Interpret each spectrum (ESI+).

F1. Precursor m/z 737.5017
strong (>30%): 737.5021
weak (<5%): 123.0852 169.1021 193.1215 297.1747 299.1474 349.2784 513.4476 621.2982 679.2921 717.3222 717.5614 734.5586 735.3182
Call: Ion formula C36H74NaO13+; adduct and structure open. Another ion of the same compound would help confirm this. Retention time: 330 s.

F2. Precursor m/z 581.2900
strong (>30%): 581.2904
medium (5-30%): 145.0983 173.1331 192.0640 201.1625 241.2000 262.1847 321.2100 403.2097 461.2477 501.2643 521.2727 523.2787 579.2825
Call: Tentative composition C28H46NaO11+. This scan alone may not settle the call. Retention time: 328 s.

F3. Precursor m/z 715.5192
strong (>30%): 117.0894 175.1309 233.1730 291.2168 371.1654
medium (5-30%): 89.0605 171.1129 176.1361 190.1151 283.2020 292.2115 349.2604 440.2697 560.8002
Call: Ion formula C36H75O13+; adduct and structure open. This scan alone may not settle the call. Much of the strong signal is not assigned to this ion. Retention time: 331 s.

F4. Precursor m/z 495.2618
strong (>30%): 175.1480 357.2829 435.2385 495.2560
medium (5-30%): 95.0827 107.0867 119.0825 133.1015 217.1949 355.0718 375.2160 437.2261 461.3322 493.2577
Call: By mass alone: 133.1015 C10H13+. No formula scored well. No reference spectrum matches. Retention time: 320 s.

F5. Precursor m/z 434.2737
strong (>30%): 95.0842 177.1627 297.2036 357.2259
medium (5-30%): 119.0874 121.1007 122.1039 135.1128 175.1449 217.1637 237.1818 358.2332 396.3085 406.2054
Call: Ion formula C21H40NO8+; adduct and structure open. This scan alone may not settle the call. (p = 0.94). Retention time: 341 s.
Annotated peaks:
- 121.1007: C9H13+
- 177.1627: C13H21+
- 357.2259: C19H33O6+ (loss of C2H7NO2)

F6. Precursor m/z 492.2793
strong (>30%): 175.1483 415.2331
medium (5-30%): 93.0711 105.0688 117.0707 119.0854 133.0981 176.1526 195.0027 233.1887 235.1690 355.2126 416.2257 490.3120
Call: Likely formula C23H38O10 ([M+NH4]+, ion C23H42NO10+). (p = 0.80). Retention time: 325 s.
Ranked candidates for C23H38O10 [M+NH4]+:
- (4,6,7,9-tetraacetyloxy-5-propyldecan-2-yl) acetate, CCCC(C(CC(C)OC(C)=O)OC(C)=O)C(OC(C)=O)C(CC(C)OC(C)=O)OC(C)=O 0.09
- CCCC(CC(CC(CC(CC(C)OC(C)=O)OC(C)=O)OC(C)=O)OC(C)=O)OC(C)=O (in silico) 0.05
- none of these 0.86
Annotated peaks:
- 105.0688: C8H9+
- 119.0854: C9H11+
- 175.1483: C13H19+
- 233.1887: C16H25O+
- 235.1690: C15H23O2+
- 415.2331: C21H35O8+ (loss of C2H7NO2)
- 416.2257: C20H34NO8+ (loss of C3H8O2)

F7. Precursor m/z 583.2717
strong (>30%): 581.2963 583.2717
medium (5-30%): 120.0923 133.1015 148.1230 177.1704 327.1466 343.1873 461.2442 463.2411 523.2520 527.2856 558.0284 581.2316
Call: Tentative composition C27H44NaO12+. This scan alone may not settle the call. Retention time: 326 s.

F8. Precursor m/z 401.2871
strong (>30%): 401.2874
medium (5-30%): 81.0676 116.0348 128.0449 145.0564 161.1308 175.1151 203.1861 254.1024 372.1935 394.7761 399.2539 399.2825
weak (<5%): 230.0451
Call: Tentative composition C20H42NaO6+. Another ion of the same compound would help confirm this. Retention time: 338 s.

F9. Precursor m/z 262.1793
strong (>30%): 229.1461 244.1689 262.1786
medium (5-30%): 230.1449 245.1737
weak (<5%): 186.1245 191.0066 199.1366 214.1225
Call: Tentative composition C16H24NO2+. This scan alone may not settle the call. (p = 0.82). Retention time: 334 s.
Annotated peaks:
- 214.1225: C14H16NO+ (loss of C2H8O)
- 229.1461: C15H19NO+•
- 244.1689: C16H22NO+ (loss of H2O)
- 262.1786: C16H24NO2+ (precursor)

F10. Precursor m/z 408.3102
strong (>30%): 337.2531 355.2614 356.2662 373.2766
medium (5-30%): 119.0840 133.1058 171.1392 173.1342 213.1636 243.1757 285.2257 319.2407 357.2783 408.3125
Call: Tentatively 3a,7k-chenodeoxy-cholic-acid, CC(CCC(=O)O)C1CCC2C3C(=O)CC4CC(O)CCC4(C)C3CCC12C (C24H38O4, [M+NH4]+). Retention time: 324 s.

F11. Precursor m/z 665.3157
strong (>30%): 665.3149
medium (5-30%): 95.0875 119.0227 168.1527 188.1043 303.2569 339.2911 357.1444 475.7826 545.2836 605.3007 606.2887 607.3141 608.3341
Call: Tentative composition C32H50NaO13+. This scan alone may not settle the call. Retention time: 330 s.

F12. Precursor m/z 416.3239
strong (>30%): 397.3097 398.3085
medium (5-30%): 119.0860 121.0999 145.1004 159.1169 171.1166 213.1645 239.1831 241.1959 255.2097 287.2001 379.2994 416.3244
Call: By mass alone: 171.1166 C13H15+, 159.1169 C12H15+, 145.1004 C11H13+, 119.0860 C9H11+. No formula scored well. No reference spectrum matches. Retention time: 327 s.

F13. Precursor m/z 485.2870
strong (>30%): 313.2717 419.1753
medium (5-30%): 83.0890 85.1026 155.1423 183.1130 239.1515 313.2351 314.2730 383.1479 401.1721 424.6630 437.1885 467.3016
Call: Probably LPG 16:0, C22H45O9P, as [M+H]+. Retention time: 329 s.

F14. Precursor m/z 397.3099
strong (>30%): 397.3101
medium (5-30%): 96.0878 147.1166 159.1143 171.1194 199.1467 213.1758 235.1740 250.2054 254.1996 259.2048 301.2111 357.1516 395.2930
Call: Tentative composition C27H41O2+. Retention time: 327 s.

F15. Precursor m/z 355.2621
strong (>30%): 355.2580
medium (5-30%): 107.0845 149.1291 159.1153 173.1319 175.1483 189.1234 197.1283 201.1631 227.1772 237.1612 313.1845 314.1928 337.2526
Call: By mass alone: 173.1319 C13H17+. No formula scored well. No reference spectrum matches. Retention time: 324 s.

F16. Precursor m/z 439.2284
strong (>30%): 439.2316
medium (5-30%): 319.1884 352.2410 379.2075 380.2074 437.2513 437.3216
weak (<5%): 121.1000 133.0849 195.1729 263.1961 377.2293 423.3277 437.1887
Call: Tentative composition C21H36NaO8+. This scan alone may not settle the call. Retention time: 339 s.

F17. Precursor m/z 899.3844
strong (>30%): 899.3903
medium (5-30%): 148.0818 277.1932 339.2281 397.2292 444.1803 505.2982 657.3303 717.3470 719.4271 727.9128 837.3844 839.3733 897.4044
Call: Tentative composition C41H64NaO20+. This scan alone may not settle the call. Retention time: 340 s.

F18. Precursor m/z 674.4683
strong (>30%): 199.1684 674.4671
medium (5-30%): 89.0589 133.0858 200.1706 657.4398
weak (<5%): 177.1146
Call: [M+NH4]+ of C32H64O13, probably CCCCCCCCCC(=O)OCCOCCOCCOCCOCCOCCOCCOCCOCCOCCOCCO. Class: Fatty Acyls. (p = 0.76). Retention time: 336 s.
Ranked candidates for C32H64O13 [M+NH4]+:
- CCCCCCCCCC(=O)OCCOCCOCCOCCOCCOCCOCCOCCOCCOCCOCCO 0.76
- none of these 0.24
Annotated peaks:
- 89.0589: C4H9O2+
- 133.0858: C6H13O3+
- 199.1684: C12H23O2+
- 657.4398: C32H65O13+ (loss of NH3)
- 674.4671: C32H68NO13+ (precursor)

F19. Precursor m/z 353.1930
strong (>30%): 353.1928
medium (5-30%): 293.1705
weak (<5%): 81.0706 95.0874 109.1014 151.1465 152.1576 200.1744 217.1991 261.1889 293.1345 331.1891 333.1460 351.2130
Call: Tentative composition C17H30NaO6+. (p = 0.80). Retention time: 333 s.
Annotated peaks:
- 81.0706: C6H9+
- 109.1014: C8H13+
- 293.1345: C14H22NaO5+ (loss of C3H8O)
- 293.1705: C15H26NaO4+ (loss of C2H4O2)
- 353.1928: C17H30NaO6+ (precursor)

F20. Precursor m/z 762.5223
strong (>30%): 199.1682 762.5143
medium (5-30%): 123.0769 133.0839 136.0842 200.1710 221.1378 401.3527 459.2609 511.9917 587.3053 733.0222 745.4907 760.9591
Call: Tentatively CCCCCCCCCC(=O)OCCOCCOCCOCCOCCOCCOCCOCCOCCOCCOCCOCCOCCO (C36H72O15, [M+NH4]+). This scan alone may not settle the call. (p = 0.64). Retention time: 337 s.
Ranked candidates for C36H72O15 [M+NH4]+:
- CCCCCCCCCC(=O)OCCOCCOCCOCCOCCOCCOCCOCCOCCOCCOCCOCCOCCO 0.64
- none of these 0.36
Annotated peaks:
- 199.1682: C12H23O2+
- 221.1378: C10H21O5+
- 745.4907: C36H73O15+ (loss of NH3)
- 762.5143: C36H76NO15+ (precursor)

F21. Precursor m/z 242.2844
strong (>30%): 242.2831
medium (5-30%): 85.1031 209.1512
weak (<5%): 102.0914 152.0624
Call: Ion formula C16H36N+; adduct and structure open. Retention time: 337 s.

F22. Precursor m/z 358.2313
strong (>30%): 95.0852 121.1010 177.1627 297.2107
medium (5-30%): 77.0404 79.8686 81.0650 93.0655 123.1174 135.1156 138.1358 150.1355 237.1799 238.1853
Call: Tentative composition C21H32N3S+. This scan alone may not settle the call. Retention time: 340 s.

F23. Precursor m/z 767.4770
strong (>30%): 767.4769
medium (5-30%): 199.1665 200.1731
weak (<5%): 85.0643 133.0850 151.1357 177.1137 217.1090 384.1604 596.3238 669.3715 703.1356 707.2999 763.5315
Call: Tentative composition C36H72NaO15+. This scan alone may not settle the call. Retention time: 337 s.

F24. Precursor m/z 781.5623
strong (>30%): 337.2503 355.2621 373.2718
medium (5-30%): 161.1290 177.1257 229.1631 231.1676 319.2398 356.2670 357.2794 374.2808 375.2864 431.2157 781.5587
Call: Ion formula C48H77O8+; adduct and structure open. This scan alone may not settle the call. (p = 0.96). Retention time: 325 s.
Annotated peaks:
- 337.2503: C24H33O+
- 355.2621: C24H35O2+
- 357.2794: C24H37O2+
- 373.2718: C24H37O3+
- 374.2808: C24H38O3+•
- 781.5587: C48H77O8+ (precursor)

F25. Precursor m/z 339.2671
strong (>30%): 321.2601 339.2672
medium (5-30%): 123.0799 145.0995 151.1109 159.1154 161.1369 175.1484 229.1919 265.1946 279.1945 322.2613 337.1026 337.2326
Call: Tentative composition C24H35O+. This scan alone may not settle the call. Retention time: 321 s.

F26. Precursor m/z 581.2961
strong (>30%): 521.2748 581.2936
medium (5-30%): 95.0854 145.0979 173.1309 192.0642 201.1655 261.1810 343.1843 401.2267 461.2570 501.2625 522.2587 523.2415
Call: Tentative composition C30H45O11+. This scan alone may not settle the call. Retention time: 328 s.

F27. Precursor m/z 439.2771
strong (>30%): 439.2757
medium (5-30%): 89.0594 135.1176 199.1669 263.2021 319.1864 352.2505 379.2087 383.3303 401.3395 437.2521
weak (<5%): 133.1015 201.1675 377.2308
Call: Ion formula C21H40N2NaO6+; adduct and structure open. Another ion of the same compound would help confirm this. Retention time: 337 s.

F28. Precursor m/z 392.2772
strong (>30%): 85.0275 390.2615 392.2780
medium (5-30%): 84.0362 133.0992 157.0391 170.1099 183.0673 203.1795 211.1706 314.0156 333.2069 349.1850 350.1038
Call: Tentative composition C21H39NNaO4+. Retention time: 329 s.

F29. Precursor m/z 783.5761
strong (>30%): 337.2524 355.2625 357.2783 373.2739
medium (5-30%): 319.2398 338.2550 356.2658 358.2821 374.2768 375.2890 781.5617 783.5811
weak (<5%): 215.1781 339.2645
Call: [M+H]+ of C48H78O8; a weak lead is CC(CCC(=O)O)C1CCC2C3C(O)CC4CC(OC(=O)CCC(C)C5CCC6C7C(O)CC8CC(O)CCC8(C)C7CC(O)C56C)CCC4(C)C3CCC12C or something close to it. (p = 0.51). Retention time: 323 s.
Ranked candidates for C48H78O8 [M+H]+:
- CC(CCC(=O)O)C1CCC2C3C(O)CC4CC(OC(=O)CCC(C)C5CCC6C7C(O)CC8CC(O)CCC8(C)C7CC(O)C56C)CCC4(C)C3CCC12C 0.38
- CC(CCC(=O)OC1CCC2(C)C(C1)CC(O)C1C2CC(O)C2(C)C(C(C)CCC(=O)O)CCC12)C1CCC2C3CCC4CC(O)CCC4(C)C3CC(O)C12C 0.10
- CC(CCC(=O)OC1CCC2(C)C(C1)CC(O)C1C2CC(O)C2(C)C(C(C)CCC(=O)O)CCC12)C1CCC2C3C(O)CC4CC(O)CCC4(C)C3CCC12C 0.07
- none of these 0.45
Annotated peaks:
- 215.1781: C16H23+
- 337.2524: C24H33O+
- 355.2625: C24H35O2+
- 357.2783: C24H37O2+
- 373.2739: C24H37O3+
- 375.2890: C24H39O3+
- 783.5811: C48H79O8+ (precursor)

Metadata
Source: Homo sapiens
Mass spectrometer: maXis impact HD
Study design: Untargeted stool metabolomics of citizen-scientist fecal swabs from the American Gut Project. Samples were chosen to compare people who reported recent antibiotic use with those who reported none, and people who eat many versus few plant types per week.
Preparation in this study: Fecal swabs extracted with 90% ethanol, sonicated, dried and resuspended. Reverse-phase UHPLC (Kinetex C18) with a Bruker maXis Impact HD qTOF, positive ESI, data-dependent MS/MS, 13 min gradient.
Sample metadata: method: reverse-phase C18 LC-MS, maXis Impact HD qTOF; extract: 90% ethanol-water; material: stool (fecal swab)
Project: American Gut Phase 1 - Metabolomics
